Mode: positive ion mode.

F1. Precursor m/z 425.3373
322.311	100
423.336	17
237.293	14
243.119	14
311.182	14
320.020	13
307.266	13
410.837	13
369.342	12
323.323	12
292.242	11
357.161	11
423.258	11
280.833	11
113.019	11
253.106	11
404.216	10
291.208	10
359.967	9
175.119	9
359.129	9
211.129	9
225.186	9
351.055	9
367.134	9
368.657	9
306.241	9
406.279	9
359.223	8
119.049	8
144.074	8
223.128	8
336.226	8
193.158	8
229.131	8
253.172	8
Best ion formula, uncertain: C24H45N2O4+. A better scan would help confirm this. Much of the strong signal is not assigned to this ion. Eluted at 6.1 min.

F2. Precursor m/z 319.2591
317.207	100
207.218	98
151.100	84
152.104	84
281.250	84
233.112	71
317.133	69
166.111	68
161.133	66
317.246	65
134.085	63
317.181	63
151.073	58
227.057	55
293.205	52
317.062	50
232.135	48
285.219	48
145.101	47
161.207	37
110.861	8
Best ion formula, uncertain: C19H36NaO2+. Another ion of the same compound would help confirm this. Much of the strong signal is not assigned to this ion. Eluted at 6.3 min.

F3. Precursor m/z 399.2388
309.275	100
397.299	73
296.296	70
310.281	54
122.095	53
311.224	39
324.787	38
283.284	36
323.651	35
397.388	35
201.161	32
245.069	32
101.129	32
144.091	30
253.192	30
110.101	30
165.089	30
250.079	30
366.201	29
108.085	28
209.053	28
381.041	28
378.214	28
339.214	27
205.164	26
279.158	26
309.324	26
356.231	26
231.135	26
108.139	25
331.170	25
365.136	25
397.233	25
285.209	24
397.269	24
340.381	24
Best ion formula, uncertain: C18H39O7S+. A better scan would help confirm this. Eluted at 6.5 min.

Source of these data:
Study organism: Homo sapiens
Mass spectrometer: maXis
Study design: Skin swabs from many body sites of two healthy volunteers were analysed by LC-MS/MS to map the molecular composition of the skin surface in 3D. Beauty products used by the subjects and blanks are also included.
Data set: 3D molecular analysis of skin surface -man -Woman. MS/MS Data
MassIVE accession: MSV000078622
